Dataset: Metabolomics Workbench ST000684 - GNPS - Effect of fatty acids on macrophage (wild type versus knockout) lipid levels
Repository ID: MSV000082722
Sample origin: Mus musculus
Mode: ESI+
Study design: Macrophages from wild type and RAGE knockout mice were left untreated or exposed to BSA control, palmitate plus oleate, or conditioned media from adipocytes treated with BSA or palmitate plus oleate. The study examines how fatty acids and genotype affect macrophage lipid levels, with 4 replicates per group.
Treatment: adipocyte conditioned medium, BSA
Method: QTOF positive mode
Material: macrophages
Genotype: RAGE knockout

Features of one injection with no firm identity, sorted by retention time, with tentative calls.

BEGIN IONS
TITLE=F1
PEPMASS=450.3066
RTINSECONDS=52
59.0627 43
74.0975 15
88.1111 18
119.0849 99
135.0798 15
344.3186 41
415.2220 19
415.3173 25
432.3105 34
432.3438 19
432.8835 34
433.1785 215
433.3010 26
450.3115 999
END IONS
Low-mass fragments fit 119.0849 C9H11+, 88.1111 C5H14N+. Formula: undetermined. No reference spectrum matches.

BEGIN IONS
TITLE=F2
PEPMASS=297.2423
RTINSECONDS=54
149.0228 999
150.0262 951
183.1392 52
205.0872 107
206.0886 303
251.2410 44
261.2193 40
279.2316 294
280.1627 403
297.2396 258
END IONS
Best ion formula, uncertain: C18H33O3+. This spectrum alone may not be enough to confirm it. Some main peaks are unassigned, so the spectrum may be mixed.

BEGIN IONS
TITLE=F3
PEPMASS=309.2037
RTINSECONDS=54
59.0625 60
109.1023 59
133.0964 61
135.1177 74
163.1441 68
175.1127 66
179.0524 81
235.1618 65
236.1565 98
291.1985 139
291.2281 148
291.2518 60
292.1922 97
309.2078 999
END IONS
Precursor loses C6H10O4 to 163.1441. Low-mass fragments fit 133.0964 C5H13N2O2+. Formula: undetermined. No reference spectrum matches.

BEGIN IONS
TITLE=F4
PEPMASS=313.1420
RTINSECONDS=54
91.0550 739 C7H7+
149.0229 999 C8H5O3+ (C11H16O lost)
205.0855 304 C12H13O3+ (C7H8O lost)
239.0748 46
295.2300 46
313.1441 479 precursor
END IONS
Likely Benzyl butyl phthalate, CCCCOC(=O)c1ccccc1C(=O)OCc1ccccc1 or a close isomer (C19H20O4, [M+H]+). Class: Benzene and substituted derivatives. (p = 0.80).
Candidates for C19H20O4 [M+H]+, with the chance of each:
- Benzyl butyl phthalate, CCCCOC(=O)c1ccccc1C(=O)OCc1ccccc1, p=0.45
- none of these, p=0.55

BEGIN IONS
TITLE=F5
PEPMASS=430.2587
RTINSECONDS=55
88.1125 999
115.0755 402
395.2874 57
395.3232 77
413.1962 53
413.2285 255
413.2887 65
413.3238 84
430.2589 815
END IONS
Low-mass fragments fit 115.0755 C6H11O2+, 88.1125 C5H14N+. Formula: undetermined. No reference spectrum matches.

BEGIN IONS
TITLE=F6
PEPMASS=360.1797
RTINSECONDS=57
105.0333 201 C7H5O+
163.0747 999 C10H11O2+ (C10H15NO3 lost)
343.1544 221 C20H23O5+ (NH3 lost)
360.1819 81 precursor
END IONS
[M+NH4]+ of C20H22O5; a weak lead is Di(propylene glycol) dibenzoate, CC(COCC(C)OC(=O)c1ccccc1)OC(=O)c1ccccc1 or something close to it. (p = 0.58).
Candidates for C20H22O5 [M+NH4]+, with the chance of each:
- Di(propylene glycol) dibenzoate, CC(COCC(C)OC(=O)c1ccccc1)OC(=O)c1ccccc1, p=0.40
- 3-(3-benzoyloxypropoxy)propyl benzoate, O=C(OCCCOCCCOC(=O)c1ccccc1)c1ccccc1, p=0.08
- 2-(2-benzoyloxypropoxy)propyl benzoate, CC(COC(=O)c1ccccc1)OCC(C)OC(=O)c1ccccc1, p=0.04
- 2-(1-benzoyloxypropan-2-yloxy)propyl benzoate, CC(COC(=O)c1ccccc1)OC(C)COC(=O)c1ccccc1, p=0.03
- none of these, p=0.45

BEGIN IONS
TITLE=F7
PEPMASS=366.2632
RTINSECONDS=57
88.1124 999 C5H14N+
366.2632 260 precursor
END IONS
Best ion formula, uncertain: C21H36NO4+. (p = 0.85).
Candidates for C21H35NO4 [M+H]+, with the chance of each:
- CCCCCCCCCCCCNC(Cc1ccc(O)c(O)c1)C(=O)O, p=0.07
- none of these, p=0.93

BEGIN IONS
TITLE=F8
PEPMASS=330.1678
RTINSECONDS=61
91.0551 637 C7H7+
149.0231 999 C8H5O3+ (C11H19NO lost)
205.0855 350 C12H13O3+ (C7H11NO lost)
239.0708 61
313.1444 616 C19H21O4+ (NH3 lost)
END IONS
[M+NH4]+ of C19H20O4; a weak lead is Benzyl butyl phthalate, CCCCOC(=O)c1ccccc1C(=O)OCc1ccccc1 or something close to it. Class: Benzene and substituted derivatives. (p = 0.66).
Candidates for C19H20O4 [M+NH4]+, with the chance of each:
- Benzyl butyl phthalate, CCCCOC(=O)c1ccccc1C(=O)OCc1ccccc1, p=0.66
- none of these, p=0.34

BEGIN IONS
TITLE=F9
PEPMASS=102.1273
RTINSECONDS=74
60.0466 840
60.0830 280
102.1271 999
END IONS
Best ion formula, uncertain: C6H16N+.

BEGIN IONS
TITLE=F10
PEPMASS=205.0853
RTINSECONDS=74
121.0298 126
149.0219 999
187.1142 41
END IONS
Best ion formula, uncertain: C12H13O3+. Possibly formed in the source.

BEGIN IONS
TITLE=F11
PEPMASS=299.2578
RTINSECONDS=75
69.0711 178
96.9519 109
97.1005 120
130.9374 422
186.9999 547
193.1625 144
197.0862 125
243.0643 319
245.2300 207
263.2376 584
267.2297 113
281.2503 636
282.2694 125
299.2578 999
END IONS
The ion is C18H35O3+.

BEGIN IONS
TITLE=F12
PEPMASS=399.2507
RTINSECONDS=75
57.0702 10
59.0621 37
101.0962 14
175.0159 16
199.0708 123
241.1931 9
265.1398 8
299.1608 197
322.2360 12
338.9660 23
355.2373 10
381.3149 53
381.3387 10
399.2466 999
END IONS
Low-mass fragments fit 101.0962 C6H13O+, 57.0702 C4H9+. Formula: undetermined. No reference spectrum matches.

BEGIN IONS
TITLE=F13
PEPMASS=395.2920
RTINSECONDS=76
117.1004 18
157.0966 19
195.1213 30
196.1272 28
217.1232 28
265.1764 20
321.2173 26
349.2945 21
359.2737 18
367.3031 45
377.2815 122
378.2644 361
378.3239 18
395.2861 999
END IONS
Precursor loses NH3 to 378.2644, H2O to 377.2815. Candidate ion formulas, none certain: C22H39N2O4+ 0.83. If right, neutral C22H38N2O4, [M+H]+. Under C22H39N2O4+: assigned ions: 378.2644 C22H36NO4+, 377.2815 C22H37N2O3+, 321.2173 C18H29N2O3+, 217.1232 C14H17O2+, 157.0966 C7H13N2O2+. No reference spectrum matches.

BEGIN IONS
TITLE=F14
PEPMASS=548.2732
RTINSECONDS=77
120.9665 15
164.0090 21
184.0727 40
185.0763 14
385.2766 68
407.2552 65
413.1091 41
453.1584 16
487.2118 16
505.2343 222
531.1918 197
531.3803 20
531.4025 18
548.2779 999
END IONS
Precursor loses C2H8NO4P to 407.2552. Formula: undetermined. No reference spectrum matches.

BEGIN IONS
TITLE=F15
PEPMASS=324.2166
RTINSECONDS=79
127.0881 38
149.0223 567 C8H5O3+ (C10H25NO lost)
201.0440 54
205.0857 244
242.2539 59
263.9760 39
279.0942 72
279.1572 353 C16H23O4+ (C2H7N lost)
282.1841 40
289.1773 44
306.2826 97
307.2222 63
307.2687 79
324.2163 999 precursor
END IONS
Best ion formula, uncertain: C18H30NO4+. A better scan would help confirm this. (p = 0.86)

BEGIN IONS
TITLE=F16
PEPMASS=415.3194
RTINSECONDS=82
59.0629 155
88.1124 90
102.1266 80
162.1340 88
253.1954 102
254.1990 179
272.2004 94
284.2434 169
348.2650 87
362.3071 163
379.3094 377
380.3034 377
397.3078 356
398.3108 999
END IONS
Best ion formula, uncertain: C27H43O3+.

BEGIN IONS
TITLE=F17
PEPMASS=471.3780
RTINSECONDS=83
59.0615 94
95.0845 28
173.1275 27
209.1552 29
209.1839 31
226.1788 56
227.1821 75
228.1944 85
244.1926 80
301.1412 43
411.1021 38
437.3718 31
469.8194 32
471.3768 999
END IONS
Formula: undetermined. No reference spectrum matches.

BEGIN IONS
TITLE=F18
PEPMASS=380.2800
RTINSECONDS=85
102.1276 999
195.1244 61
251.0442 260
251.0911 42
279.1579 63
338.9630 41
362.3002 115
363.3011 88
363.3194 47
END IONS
Low-mass fragments fit 102.1276 C6H16N+. Candidate ion formulas, none certain: C22H38NO4+ 0.45. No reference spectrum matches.

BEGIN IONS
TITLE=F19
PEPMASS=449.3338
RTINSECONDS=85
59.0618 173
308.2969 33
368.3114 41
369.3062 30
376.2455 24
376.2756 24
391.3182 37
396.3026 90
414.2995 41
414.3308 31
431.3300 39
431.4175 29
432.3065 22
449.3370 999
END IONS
Precursor loses NH3 to 432.3065. Formula: undetermined. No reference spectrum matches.

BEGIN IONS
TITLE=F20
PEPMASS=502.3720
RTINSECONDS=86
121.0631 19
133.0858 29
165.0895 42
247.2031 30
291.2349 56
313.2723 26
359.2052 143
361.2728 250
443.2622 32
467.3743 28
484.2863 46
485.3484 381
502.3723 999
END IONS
Formula: undetermined. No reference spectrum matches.

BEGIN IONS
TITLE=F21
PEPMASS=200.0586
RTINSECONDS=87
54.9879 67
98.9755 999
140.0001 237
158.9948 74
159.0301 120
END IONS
Probably not a sample metabolite as such: calcium adduct ion, CaC7H14NO3+. (p = 0.58)

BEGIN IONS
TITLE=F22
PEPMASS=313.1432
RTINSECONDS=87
91.0541 760 C7H7+
149.0230 999 C8H5O3+ (C11H16O lost)
205.0854 330 C12H13O3+ (C7H8O lost)
239.0688 45 C15H11O3+ (C4H10O lost)
268.2636 44
313.1436 448 precursor
END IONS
Likely Benzyl butyl phthalate, CCCCOC(=O)c1ccccc1C(=O)OCc1ccccc1 or a close isomer (C19H20O4, [M+H]+). (p = 0.81).
Candidates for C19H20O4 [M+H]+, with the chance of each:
- Benzyl butyl phthalate, CCCCOC(=O)c1ccccc1C(=O)OCc1ccccc1, p=0.45
- none of these, p=0.55

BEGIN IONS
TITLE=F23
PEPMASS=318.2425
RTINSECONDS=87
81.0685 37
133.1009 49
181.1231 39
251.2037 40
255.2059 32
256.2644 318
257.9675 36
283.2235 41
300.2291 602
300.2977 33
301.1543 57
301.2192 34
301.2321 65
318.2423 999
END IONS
The ion is C20H32NO2+.

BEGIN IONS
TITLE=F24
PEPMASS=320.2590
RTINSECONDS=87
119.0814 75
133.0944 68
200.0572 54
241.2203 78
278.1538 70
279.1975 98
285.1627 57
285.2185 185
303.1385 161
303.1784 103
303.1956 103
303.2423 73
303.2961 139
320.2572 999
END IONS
The ion is C20H34NO2+.

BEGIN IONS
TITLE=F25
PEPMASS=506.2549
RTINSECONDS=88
104.1085 59
105.0695 153 C8H9+
184.0706 41
249.1131 143 C14H17O4+
365.2702 195
369.1647 140
489.2272 999 C30H33O6+ (NH3 lost)
END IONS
Best ion formula, uncertain: C30H36NO6+. (p = 0.57)

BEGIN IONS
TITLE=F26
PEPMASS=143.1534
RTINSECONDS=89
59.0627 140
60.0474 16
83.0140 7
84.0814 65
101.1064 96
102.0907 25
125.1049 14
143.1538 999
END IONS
C8H19N2+; most likely C8H18N2 as [M+H]+. No structure assigned.

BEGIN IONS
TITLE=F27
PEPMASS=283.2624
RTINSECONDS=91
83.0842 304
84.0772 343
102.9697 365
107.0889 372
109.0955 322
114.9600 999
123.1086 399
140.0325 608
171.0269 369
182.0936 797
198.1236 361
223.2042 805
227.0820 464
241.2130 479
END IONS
Formula: undetermined. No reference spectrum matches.

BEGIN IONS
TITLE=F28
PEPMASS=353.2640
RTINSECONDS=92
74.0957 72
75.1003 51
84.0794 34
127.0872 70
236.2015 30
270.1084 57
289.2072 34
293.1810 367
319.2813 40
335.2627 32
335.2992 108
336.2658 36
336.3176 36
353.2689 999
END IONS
Low-mass fragments fit 127.0872 C6H11N2O+, 74.0957 C4H12N+. Formula: undetermined. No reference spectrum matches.

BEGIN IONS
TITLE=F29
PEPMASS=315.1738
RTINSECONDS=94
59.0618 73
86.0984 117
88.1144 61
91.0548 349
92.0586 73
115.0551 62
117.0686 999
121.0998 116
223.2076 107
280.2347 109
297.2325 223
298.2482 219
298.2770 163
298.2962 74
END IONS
Low-mass fragments fit 115.0551 C9H7+, 91.0548 C7H7+. Formula: undetermined. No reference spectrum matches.
